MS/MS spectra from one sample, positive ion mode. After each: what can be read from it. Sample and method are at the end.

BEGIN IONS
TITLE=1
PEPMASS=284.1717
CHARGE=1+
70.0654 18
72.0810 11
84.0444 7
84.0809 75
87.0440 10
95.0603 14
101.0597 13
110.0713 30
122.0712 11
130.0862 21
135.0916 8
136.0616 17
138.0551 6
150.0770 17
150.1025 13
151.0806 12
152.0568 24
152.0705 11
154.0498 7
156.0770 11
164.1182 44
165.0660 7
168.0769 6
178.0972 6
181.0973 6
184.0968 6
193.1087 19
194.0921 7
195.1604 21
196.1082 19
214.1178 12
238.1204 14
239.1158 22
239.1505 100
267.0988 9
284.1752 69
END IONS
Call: Formula candidates: C12H22N5O3+ 0.50. Neutral losses: CH3NO to 239.1505, C3H9NO2 to 193.1087. Small ions: 164.1182 C9H14N3+, 110.0713 C5H8N3+, 84.0809 C5H10N+. tR 19 s.

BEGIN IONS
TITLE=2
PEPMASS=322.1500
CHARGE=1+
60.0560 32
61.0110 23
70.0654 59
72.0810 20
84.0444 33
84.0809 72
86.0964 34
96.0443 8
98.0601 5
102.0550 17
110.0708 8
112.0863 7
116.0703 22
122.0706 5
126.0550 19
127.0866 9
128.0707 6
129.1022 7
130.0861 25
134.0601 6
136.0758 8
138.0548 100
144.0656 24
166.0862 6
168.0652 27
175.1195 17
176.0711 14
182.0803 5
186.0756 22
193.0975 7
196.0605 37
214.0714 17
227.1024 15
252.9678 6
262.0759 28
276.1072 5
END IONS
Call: Best ion formula, uncertain: C13H24NO8+. A better scan would help confirm this. Confidence 0.73. tR 28 s.

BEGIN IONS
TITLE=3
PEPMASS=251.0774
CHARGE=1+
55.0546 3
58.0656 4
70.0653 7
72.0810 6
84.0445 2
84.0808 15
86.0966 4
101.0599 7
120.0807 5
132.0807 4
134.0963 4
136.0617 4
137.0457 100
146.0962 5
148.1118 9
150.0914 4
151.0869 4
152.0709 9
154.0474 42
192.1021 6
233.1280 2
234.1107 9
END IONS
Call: C10H11N4O4+; most likely C10H10N4O4 as [M+H]+. No structure assigned. This ion alone may not settle the call. Confidence 0.71. tR 32 s.

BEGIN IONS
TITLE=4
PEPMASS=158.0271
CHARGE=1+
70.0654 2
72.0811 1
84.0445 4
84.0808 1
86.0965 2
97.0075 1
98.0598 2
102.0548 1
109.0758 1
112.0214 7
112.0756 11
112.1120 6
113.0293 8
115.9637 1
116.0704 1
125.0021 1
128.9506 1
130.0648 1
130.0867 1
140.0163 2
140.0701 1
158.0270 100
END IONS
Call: Main product ions: 112.0214 C5H6NS+, 84.0445 C4H6NO+, 70.0654 C4H8N+. Best ion formula, uncertain: C6H8NO2S+. Confidence 0.66. tR 34 s.
Candidates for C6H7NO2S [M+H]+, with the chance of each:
- Cc1ncsc1CC(=O)O, p=0.32
- none of these, p=0.68

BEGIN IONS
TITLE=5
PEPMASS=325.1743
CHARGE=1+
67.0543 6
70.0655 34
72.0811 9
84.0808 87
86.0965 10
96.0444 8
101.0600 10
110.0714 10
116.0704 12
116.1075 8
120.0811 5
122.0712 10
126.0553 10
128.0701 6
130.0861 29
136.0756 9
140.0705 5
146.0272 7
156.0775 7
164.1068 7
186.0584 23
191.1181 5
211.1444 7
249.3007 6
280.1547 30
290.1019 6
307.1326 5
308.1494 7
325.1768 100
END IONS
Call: Best ion formula, uncertain: C16H25N2O5+. This spectrum alone may not be enough to confirm it. Confidence 0.56. tR 37 s.

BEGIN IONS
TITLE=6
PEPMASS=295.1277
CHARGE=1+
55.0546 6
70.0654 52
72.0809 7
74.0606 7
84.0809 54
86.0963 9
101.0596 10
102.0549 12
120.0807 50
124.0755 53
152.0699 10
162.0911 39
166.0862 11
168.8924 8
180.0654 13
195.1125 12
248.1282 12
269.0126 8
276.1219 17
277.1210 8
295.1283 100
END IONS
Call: Formula candidates: C14H19N2O5+ 0.76. If right, neutral C14H18N2O5, [M+H]+. If C14H19N2O5+: assigned ions: 180.0654 C9H10NO3+, 162.0911 C10H12NO+, 124.0755 C7H10NO+, 120.0807 C8H10N+, 84.0809 C5H10N+, 70.0654 C4H8N+. Neutral losses: C5H7NO3 to 166.0862. tR 48 s.

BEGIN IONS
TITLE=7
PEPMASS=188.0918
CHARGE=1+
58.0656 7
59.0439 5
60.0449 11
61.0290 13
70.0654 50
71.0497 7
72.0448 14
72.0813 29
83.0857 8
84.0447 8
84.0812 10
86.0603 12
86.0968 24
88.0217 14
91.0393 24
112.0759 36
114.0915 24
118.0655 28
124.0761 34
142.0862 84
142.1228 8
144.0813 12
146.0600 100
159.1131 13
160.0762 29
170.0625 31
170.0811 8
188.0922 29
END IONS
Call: Peaks explained: 142.0862 C7H12NO2+, 124.0761 C7H10NO+, 112.0759 C6H10NO+, 70.0654 C4H8N+. C8H14NO4+; most likely C8H13NO4 as [M+H]+. No structure assigned. Confidence 0.86. tR 49 s.

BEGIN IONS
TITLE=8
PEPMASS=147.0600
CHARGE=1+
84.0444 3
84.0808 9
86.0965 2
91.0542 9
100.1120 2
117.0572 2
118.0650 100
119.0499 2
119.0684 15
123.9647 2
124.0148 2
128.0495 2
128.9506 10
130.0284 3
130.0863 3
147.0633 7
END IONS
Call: Small ions: 84.0808 C5H10N+. tR 53 s.

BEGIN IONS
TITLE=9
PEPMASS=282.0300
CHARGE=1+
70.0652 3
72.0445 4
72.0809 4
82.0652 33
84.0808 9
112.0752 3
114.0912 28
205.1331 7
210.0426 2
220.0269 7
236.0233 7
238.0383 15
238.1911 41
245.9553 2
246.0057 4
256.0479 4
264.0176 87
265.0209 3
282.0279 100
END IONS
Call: No annotation. tR 99 s.

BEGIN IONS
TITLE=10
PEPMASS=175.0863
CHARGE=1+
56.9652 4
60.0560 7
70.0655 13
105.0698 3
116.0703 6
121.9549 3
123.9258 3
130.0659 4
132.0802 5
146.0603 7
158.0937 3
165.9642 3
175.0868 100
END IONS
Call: Fragments: 146.0603 C9H8NO+, 132.0802 C9H10N+, 130.0659 C9H8N+, 70.0655 C4H8N+. C10H11N2O+; most likely C10H10N2O as [M+H]+. No structure assigned. Confidence 0.83. tR 107 s.

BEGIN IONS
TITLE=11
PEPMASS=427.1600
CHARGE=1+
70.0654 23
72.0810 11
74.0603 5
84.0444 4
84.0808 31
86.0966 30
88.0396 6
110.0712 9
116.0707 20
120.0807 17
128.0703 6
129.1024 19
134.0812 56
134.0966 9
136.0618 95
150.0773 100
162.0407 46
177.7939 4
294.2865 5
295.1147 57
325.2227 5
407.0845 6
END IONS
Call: Small ions: 150.0773 C6H8N5+, 136.0618 C5H6N5+, 134.0812 C5H12NO3+. tR 143 s.

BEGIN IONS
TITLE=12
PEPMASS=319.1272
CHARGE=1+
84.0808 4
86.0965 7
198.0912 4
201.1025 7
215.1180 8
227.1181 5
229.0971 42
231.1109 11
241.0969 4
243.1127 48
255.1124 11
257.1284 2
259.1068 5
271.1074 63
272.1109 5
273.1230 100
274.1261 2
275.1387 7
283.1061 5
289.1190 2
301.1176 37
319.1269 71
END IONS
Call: Fragment formulas: 273.1230 C15H17N2O3+, 271.1074 C15H15N2O3+, 243.1127 C14H15N2O2+, 229.0971 C13H13N2O2+. C16H19N2O5+; most likely C16H18N2O5 as [M+H]+. No structure assigned. Confidence 0.80. tR 165 s.

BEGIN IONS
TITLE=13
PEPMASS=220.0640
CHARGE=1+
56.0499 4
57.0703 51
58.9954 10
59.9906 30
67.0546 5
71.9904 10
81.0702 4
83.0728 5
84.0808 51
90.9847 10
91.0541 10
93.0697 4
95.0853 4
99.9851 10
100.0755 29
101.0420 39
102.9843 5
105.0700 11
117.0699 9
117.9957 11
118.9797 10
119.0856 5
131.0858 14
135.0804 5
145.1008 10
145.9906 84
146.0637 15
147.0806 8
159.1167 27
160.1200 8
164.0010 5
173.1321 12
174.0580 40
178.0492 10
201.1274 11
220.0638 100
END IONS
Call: C8H14NO4S+; most likely C8H13NO4S as [M+H]+. No structure assigned. A better scan would help confirm this. Confidence 0.91. tR 170 s.

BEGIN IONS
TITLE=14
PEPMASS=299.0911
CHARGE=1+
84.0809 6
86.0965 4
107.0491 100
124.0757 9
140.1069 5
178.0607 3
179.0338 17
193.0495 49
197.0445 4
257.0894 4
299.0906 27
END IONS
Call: Small ions: 124.0757 C7H10NO+, 107.0491 C7H7O+, 84.0809 C5H10N+. tR 175 s.

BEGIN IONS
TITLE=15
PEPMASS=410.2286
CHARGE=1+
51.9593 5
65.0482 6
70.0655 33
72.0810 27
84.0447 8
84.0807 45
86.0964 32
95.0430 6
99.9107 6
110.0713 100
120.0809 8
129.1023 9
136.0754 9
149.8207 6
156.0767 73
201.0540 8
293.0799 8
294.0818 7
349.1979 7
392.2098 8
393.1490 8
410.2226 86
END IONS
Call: Formula candidates: C20H32N3O6+ 0.27. Small ions: 156.0767 C6H10N3O2+, 110.0713 C5H8N3+, 84.0807 C5H10N+. tR 176 s.

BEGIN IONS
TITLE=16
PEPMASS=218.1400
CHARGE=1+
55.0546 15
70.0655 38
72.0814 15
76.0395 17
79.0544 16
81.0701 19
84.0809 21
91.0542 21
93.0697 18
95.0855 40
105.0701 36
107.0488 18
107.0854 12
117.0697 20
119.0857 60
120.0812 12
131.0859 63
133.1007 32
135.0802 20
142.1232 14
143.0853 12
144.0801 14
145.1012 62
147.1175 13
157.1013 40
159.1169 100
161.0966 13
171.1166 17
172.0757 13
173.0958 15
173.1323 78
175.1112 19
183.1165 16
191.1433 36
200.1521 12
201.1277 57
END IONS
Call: Neutral losses: C6H10O4 to 72.0814. Small ions: 173.1323 C13H17+, 159.1169 C12H15+, 145.1012 C11H13+. tR 181 s.

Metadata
Source: Mus musculus
Acquired on: Q Exactive
Preparation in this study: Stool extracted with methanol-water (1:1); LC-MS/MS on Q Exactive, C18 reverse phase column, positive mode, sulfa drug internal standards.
Sleep: ad libitum
Material: stool
Strain: C57BL/6N
Extract: methanol-water (1:1)
Method: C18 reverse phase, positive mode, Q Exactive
Treatment: BBS (control)
Time: pre sleep deprivation
Latitude and longitude as deposited: 42.06 N, 87.67 W
Data set: ONR Primary - Stool
Tags: sleep, GNPS, ONR, Stool, Metabolomics
